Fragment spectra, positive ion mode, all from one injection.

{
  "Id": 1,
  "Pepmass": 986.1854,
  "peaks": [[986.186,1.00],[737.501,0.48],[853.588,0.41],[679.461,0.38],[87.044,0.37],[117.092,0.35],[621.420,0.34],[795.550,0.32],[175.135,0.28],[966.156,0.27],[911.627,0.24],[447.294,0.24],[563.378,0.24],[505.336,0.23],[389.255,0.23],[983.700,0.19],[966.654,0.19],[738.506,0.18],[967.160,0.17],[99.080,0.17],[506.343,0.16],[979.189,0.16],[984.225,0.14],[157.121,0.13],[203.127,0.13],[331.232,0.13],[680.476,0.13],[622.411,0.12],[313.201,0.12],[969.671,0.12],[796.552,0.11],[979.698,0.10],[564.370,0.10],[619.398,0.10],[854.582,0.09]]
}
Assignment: Low-mass fragments fit 99.080 C6H11O+, 87.044 C4H7O2+. Formula: undetermined. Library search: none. Observed at 602 s.

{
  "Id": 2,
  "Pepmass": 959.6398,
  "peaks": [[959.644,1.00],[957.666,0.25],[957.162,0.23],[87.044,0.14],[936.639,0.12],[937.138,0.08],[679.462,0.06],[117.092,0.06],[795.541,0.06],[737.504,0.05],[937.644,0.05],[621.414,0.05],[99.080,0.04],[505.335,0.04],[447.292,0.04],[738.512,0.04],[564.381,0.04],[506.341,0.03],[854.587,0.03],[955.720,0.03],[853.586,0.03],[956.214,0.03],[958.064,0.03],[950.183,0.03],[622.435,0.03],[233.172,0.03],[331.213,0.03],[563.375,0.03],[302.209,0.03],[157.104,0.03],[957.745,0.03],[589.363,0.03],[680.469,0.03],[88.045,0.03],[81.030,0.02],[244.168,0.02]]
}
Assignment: Low-mass fragments fit 99.080 C6H11O+, 87.044 C4H7O2+. Formula: undetermined. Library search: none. Observed at 593 s.

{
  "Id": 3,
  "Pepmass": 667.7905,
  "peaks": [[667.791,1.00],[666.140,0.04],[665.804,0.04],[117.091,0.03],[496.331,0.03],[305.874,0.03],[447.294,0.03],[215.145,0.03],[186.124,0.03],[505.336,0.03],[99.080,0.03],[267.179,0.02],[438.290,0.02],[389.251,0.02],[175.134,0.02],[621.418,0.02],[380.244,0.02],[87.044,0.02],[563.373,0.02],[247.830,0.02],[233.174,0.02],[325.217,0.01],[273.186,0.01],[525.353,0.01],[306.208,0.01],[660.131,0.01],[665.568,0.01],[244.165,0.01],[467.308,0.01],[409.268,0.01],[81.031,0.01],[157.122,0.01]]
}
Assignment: Likely inorganic or metal-containing ion. This scan alone may not settle the call. Estimated probability 0.78. Observed at 601 s.

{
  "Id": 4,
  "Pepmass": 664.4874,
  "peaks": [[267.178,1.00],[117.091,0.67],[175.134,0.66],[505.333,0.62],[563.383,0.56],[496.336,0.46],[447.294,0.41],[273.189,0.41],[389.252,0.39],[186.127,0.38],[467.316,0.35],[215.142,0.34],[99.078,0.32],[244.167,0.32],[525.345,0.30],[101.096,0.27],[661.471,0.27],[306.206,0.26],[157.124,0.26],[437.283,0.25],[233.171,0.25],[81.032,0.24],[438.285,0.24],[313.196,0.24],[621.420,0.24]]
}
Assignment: Low-mass fragments fit 117.091 C6H13O2+, 101.096 C6H13O+. Formula: undetermined. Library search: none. Observed at 596 s.

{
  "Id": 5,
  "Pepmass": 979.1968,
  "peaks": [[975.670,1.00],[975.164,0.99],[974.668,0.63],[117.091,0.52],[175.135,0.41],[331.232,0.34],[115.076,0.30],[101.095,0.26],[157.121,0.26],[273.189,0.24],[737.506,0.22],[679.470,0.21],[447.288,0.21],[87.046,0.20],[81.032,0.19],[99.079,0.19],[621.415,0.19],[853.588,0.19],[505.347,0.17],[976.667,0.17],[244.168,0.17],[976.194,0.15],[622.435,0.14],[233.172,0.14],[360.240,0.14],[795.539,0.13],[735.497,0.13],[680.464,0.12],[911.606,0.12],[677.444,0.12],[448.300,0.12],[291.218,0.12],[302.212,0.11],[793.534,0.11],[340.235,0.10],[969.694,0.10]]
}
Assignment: Low-mass fragments fit 117.091 C6H13O2+, 115.076 C6H11O2+. Formula: undetermined. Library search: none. Observed at 597 s.

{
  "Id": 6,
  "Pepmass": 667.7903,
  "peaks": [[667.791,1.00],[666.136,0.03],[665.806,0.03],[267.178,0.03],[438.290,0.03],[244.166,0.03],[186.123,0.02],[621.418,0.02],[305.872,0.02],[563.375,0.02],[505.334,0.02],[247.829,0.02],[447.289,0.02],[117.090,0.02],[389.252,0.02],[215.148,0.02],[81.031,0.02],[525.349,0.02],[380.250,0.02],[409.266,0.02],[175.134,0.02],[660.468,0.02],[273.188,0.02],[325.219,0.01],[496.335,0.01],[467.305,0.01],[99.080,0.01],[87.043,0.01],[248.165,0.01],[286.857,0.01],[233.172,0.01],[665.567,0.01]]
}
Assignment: Likely inorganic or metal-containing ion. This scan alone may not settle the call. Estimated probability 0.78. Observed at 600 s.

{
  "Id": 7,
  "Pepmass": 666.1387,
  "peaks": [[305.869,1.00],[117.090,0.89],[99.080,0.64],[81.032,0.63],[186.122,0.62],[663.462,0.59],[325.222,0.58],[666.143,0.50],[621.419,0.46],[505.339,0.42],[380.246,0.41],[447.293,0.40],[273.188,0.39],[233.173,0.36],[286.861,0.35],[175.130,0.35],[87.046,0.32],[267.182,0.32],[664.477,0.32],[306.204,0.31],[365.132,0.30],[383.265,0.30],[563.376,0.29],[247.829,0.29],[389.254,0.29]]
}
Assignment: Likely inorganic or metal-containing ion. This scan alone may not settle the call. Estimated probability 0.71. Observed at 594 s.

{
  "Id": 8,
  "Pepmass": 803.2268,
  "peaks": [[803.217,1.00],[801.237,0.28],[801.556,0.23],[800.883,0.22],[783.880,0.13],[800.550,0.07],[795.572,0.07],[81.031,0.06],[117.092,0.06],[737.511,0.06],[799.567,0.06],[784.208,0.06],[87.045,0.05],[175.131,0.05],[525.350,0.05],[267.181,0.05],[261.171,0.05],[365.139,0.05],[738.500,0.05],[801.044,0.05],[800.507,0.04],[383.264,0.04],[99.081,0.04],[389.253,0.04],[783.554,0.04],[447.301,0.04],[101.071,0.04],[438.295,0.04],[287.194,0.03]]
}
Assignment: Low-mass fragments fit 101.071 C4H9N2O+, 99.081 C6H11O+. Formula: undetermined. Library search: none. Observed at 611 s.

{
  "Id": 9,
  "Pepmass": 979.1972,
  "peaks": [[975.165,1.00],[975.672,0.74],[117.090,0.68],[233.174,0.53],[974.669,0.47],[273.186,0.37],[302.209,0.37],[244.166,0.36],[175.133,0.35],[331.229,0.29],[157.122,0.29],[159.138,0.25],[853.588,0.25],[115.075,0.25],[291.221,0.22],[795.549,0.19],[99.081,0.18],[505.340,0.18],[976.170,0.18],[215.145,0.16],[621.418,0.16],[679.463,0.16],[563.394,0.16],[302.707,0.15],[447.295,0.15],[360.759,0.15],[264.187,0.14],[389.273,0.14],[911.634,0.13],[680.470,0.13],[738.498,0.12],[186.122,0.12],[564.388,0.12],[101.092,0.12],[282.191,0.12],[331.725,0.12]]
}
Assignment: Low-mass fragments fit 159.138 C9H19O2+, 157.122 C9H17O2+. Formula: undetermined. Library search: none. Observed at 598 s.

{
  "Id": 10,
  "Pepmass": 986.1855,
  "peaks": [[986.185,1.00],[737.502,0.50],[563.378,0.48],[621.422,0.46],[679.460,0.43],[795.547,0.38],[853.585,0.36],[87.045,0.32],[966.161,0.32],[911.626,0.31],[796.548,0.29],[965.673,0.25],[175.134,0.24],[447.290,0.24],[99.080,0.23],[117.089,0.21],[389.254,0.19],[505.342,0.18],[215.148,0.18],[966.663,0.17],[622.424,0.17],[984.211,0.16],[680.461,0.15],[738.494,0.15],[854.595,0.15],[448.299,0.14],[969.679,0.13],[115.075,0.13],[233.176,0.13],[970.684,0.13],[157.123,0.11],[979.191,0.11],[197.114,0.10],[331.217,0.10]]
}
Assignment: Low-mass fragments fit 115.075 C6H11O2+, 99.080 C6H11O+. Formula: undetermined. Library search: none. Observed at 603 s.

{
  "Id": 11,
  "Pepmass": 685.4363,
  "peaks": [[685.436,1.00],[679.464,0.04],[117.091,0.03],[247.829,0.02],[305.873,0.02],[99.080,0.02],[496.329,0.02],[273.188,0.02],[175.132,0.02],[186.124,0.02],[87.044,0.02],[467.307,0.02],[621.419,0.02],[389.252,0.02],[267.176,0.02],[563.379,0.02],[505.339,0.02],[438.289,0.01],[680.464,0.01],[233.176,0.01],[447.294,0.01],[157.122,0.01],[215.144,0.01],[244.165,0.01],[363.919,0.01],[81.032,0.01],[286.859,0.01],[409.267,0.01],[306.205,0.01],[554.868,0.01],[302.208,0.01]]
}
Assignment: Best ion formula, uncertain: C42H63NaO4P+. Another ion of the same compound would help confirm this. Observed at 615 s.

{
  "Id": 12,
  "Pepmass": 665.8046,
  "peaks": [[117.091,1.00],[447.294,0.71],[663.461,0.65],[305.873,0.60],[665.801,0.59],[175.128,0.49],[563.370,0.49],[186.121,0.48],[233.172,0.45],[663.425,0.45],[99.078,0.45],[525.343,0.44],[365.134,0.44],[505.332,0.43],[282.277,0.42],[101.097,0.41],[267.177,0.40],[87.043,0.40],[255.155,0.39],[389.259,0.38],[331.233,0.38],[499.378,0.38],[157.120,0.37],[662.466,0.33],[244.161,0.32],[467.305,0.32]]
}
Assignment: Likely inorganic or metal-containing ion. This scan alone may not settle the call. Estimated probability 0.78. Observed at 593 s.

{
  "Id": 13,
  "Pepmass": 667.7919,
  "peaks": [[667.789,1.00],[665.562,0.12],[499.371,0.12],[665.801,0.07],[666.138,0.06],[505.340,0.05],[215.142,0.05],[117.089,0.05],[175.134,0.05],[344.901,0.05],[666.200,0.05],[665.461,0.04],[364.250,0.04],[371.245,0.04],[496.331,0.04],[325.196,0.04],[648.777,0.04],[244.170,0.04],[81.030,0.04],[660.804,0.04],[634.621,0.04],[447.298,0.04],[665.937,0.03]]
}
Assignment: Likely inorganic or metal-containing ion. This scan alone may not settle the call. Estimated probability 0.78. Observed at 593 s.

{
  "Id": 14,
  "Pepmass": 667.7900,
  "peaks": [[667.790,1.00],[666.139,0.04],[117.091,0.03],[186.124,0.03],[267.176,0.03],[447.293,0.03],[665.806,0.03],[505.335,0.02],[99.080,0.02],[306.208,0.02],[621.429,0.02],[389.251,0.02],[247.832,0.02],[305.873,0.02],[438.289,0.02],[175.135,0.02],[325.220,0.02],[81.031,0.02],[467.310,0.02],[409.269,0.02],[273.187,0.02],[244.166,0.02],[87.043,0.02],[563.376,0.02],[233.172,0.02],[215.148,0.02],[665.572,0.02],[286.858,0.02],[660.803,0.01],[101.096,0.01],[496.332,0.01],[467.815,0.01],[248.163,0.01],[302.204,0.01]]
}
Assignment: Likely inorganic or metal-containing ion. This scan alone may not settle the call. Estimated probability 0.78. Observed at 599 s.

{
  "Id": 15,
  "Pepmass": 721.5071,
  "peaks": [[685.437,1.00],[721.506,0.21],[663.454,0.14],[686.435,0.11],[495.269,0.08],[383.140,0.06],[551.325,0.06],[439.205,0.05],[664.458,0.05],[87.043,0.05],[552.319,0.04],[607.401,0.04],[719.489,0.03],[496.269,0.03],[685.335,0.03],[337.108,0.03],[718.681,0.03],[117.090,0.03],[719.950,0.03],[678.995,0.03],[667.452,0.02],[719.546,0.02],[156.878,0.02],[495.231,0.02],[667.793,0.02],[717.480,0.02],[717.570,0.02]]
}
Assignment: Best ion formula, uncertain: C44H70N2O4P+. Another ion of the same compound would help confirm this. Much of the strong signal is not assigned to this ion. Observed at 614 s.

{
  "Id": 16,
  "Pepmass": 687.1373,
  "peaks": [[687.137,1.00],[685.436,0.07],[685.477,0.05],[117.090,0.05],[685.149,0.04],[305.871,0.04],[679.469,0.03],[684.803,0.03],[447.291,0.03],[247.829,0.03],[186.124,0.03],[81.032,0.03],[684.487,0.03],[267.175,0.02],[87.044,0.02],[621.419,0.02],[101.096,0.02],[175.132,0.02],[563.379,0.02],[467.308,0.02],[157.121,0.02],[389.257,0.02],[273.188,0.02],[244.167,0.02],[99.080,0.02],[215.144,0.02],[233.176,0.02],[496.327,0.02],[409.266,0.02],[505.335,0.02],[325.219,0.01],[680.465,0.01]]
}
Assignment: Low-mass fragments fit 101.096 C6H13O+, 87.044 C4H7O2+. Formula: undetermined. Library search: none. Observed at 612 s.

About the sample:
Source: Homo sapiens
Mass spectrometer: maXis
Study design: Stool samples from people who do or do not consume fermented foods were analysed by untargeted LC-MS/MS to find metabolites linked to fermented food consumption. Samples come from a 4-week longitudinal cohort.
This injection: material: feces
Title: Danone fermentation study
